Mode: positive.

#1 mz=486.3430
123.0807 <100%>
97.0649 <67%> "C6H9O+"
109.1014 <59%> "C8H13+"
99.0441 <48%> "C5H7O2+"
123.1170 <48%> "C9H15+"
113.0598 <41%> "C6H9O2+"
121.1013 <39%>
95.0856 <39%> "C7H11+"
107.0857 <31%> "C8H11+"
99.0806 <30%> "C6H11O+"
111.0807 <27%> "C7H11O+"
137.0965 <27%>
109.0650 <25%> "C7H9O+"
81.0701 <23%> "C6H9+"
C26H48NO7+; most likely C26H44O7 as [M+NH4]+. No structure assigned. (p = 0.78). Observed at 5.2 min.

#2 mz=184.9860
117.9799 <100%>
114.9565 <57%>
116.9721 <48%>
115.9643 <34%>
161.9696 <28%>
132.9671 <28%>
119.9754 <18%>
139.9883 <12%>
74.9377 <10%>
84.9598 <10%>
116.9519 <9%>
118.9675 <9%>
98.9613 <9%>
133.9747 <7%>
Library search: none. Formula: undetermined. Observed at 6.0 min.

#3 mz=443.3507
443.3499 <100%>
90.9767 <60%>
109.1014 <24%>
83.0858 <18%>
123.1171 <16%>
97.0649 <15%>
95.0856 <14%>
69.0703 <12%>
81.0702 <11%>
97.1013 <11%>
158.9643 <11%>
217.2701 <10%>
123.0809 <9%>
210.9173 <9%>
Best ion formula, uncertain: C27H48NaO3+. This ion alone may not settle the call. Observed at 7.1 min.

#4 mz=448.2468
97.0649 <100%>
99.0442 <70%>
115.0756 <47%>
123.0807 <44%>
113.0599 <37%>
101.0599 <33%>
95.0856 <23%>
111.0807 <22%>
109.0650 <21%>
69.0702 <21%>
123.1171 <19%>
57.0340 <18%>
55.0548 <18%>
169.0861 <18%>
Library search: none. Formula candidates: C21H39NO7P+ (score 0.37, explains 100%). By mass alone: 123.1171 C9H15+, 115.0756 C6H11O2+, 113.0599 C6H9O2+, 111.0807 C7H11O+, 109.0650 C7H9O+, 101.0599 C5H9O2+, 95.0856 C7H11+, 69.0702 C5H9+, 57.0340 C3H5O+, 55.0548 C4H7+. Observed at 4.5 min.

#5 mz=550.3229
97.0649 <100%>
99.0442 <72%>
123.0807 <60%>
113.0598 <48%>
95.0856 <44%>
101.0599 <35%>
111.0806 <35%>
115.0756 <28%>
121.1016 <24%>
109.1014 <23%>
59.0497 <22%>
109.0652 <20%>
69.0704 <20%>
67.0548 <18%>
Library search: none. Formula candidates: C26H48NO11+ (score 0.82, explains 100%). If C26H48NO11+: main product ions: 115.0756 C6H11O2+, 113.0598 C6H9O2+, 111.0806 C7H11O+, 109.1014 C8H13+, 109.0652 C7H9O+, 101.0599 C5H9O2+, 99.0442 C5H7O2+, 97.0649 C6H9O+, 95.0856 C7H11+, 69.0704 C5H9+, 67.0548 C5H7+, 59.0497 C3H7O+. Observed at 4.4 min.

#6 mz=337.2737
151.0967 <100%>
89.0598 <93%>
109.1014 <55%> "C8H13+"
123.1170 <26%> "C9H15+"
69.0702 <25%> "C5H9+"
95.0857 <22%> "C7H11+"
151.1485 <20%> "C11H19+"
83.0858 <15%> "C6H11+"
121.1013 <15%>
149.1326 <14%> "C11H17+"
135.1173 <14%> "C10H15+"
152.0999 <13%>
191.1802 <11%> "C14H23+"
137.1332 <10%> "C10H17+"
Composition C21H37O3+; not identified further. (p = 0.99). Observed at 6.0 min.

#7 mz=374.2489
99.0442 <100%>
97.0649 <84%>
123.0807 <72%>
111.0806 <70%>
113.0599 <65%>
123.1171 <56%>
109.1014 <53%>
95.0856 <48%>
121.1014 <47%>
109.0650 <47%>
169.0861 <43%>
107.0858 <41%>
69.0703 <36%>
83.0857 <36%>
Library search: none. Formula candidates: C18H36N3O3S+ (score 0.09, explains 100%). By mass alone: 123.1171 C9H15+, 113.0599 C6H9O2+, 111.0806 C7H11O+, 109.1014 C8H13+, 109.0650 C7H9O+, 107.0858 C8H11+, 95.0856 C7H11+, 83.0857 C6H11+, 69.0703 C5H9+. Observed at 4.5 min.

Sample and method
Organism: Mus musculus
Acquired on: Q Exactive
Treatment: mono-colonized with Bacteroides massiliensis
Material: feces
Study: Mono-Colonized GF Reporter Mice
